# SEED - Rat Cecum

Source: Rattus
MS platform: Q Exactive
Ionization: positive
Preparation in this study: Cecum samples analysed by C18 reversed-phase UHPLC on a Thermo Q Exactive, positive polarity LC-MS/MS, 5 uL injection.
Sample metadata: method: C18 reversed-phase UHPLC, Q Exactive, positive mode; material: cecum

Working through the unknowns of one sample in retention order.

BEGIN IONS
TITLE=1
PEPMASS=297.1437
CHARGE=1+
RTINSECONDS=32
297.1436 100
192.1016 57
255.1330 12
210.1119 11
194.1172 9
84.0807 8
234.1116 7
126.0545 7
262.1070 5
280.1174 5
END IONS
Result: Composition C14H21N2O5+; not identified further. This scan alone may not settle the call.
Peaks:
- m/z 297.1436 C14H21N2O5+ precursor
- m/z 280.1174 C14H18NO5+ (NH3 lost)
- m/z 262.1070 C14H16NO4+ (H2O + NH3 lost)
- m/z 255.1330 C12H19N2O4+ (C2H2O lost)
- m/z 234.1116 C13H16NO3+ (CH5NO2 lost)
- m/z 210.1119 C11H16NO3+ (C3H5NO2 lost)
- m/z 194.1172 C11H16NO2+
- m/z 192.1016 C11H14NO2+
- m/z 126.0545 C6H8NO2+
- m/z 84.0807 C5H10N+
Candidates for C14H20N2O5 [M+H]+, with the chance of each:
- CC(=O)NC(CCCCn1cc(O)c(=O)cc1C)C(=O)O (in silico) (0.10)
- CC(=O)NC(CCCCn1ccc(=O)c(O)c1C)C(=O)O (in silico) (0.04)
- CC(=O)NC(CCCCNCC(=O)c1ccco1)C(=O)O (in silico) (0.04)
- other (0.82)

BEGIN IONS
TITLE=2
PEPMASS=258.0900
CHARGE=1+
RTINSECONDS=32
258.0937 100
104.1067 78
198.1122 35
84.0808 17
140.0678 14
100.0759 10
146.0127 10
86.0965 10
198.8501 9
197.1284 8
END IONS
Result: By mass alone: 104.1067 C5H14NO+, 100.0759 C5H10NO+, 86.0965 C5H12N+, 84.0808 C5H10N+. Tentative formulas, best first: C10H16N3O3S+, score 0.49.

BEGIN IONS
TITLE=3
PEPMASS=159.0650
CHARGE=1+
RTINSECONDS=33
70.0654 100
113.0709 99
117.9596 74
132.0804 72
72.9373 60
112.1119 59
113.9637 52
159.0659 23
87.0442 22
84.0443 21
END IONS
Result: By mass alone: 113.0709 C5H9N2O+, 87.0442 C4H7O2+, 84.0443 C4H6NO+.

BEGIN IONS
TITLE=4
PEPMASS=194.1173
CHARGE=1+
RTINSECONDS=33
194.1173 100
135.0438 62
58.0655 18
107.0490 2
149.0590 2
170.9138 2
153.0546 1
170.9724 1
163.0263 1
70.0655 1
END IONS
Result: [M]+ of C11H16NO2; best candidate, uncertain: (4-carboxyphenyl)methyl-trimethylazanium, C[N+](C)(C)Cc1ccc(C(=O)O)cc1.
Peaks:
- m/z 194.1173 C11H16NO2+ precursor
- m/z 135.0438 C8H7O2+ (C3H9N lost)
- m/z 58.0655 C3H8N+
Candidates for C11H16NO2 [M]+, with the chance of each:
- (4-carboxyphenyl)methyl-trimethylazanium, C[N+](C)(C)Cc1ccc(C(=O)O)cc1 (0.57)
- (3-carboxyphenyl)methyl-trimethylazanium, C[N+](C)(C)Cc1cccc(C(=O)O)c1 (0.06)
- other (0.37)

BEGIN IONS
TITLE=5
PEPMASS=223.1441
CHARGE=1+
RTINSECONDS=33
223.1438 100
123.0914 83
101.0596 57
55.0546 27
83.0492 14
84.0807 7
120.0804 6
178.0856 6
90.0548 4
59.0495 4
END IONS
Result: Tentative composition C12H19N2O2+.
Peaks:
- m/z 223.1438 C12H19N2O2+ precursor
- m/z 178.0856 C10H12NO2+ (C2H7N lost)
- m/z 123.0914 C7H11N2+
- m/z 120.0804 C8H10N+
- m/z 101.0596 C5H9O2+
- m/z 90.0548 C3H8NO2+
- m/z 84.0807 C5H10N+
- m/z 83.0492 C5H7O+
- m/z 59.0495 C3H7O+
- m/z 55.0546 C4H7+

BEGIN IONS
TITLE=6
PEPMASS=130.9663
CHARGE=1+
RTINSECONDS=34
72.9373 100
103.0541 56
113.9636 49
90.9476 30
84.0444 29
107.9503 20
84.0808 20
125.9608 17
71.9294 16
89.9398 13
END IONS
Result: Likely inorganic or metal-containing ion.

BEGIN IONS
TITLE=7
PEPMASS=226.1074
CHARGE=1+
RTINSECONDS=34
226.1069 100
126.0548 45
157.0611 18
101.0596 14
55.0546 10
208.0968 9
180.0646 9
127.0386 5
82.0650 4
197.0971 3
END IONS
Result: Tentative composition C11H16NO4+.
Peaks:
- m/z 226.1069 C11H16NO4+ precursor
- m/z 208.0968 C11H14NO3+ (H2O lost)
- m/z 180.0646 C9H10NO3+ (C2H6O lost)
- m/z 127.0386 C6H7O3+ (C5H9NO lost)
- m/z 126.0548 C6H8NO2+
- m/z 101.0596 C5H9O2+
- m/z 82.0650 C5H8N+
- m/z 55.0546 C4H7+
Candidates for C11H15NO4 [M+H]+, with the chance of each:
- 5-(3-hydroxy-2-methyl-4-oxo-1-pyridinyl)pentanoic acid, Cc1c(O)c(=O)ccn1CCCCC(=O)O (0.35)
- other (0.65)

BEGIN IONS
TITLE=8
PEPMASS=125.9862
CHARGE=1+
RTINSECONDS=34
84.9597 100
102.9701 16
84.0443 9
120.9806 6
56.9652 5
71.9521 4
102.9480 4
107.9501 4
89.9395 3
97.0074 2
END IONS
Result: Probably not a sample metabolite as such: calcium adduct ion, CaC3H4NO2+.
